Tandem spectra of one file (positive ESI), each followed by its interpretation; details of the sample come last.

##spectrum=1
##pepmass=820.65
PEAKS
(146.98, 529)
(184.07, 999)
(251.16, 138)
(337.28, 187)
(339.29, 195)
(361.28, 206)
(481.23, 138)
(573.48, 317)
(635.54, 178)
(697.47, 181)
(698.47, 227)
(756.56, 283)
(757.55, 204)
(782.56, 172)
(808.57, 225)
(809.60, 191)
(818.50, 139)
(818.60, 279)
Tentative composition C45H91NO9P+. Observed at 626 s.

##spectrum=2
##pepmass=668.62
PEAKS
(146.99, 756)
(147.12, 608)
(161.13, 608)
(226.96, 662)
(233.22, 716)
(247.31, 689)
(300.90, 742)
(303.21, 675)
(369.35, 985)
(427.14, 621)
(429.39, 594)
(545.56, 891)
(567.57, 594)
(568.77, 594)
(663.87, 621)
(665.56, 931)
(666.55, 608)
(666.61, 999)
Tentative composition C41H82NO5+. This spectrum alone may not be enough to confirm it. Observed at 733 s.

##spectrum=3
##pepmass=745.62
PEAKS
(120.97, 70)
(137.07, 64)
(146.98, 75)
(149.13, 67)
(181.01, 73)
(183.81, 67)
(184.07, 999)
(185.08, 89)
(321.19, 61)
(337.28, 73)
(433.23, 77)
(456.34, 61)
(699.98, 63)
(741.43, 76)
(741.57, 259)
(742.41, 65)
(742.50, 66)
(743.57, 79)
C42H86N2O6P+; most likely C42H85N2O6P as [M+H]+. No structure assigned. (p = 0.75). Observed at 726 s.

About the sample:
Study organism: Homo sapiens
Mass spectrometer: maXis
Study design: Tandem MS dataset of lung samples from cystic fibrosis patients, extracted with ethyl acetate or methanol. The design compares the two extraction solvents across samples.
Preparation in this study: Samples extracted with ethyl acetate or methanol; analysed by LC-MS/MS on a maXis qTOF instrument.
Clinical group: cystic fibrosis
Extract: ethyl acetate
Project: Lung cysticFibrosis tandemMS
MassIVE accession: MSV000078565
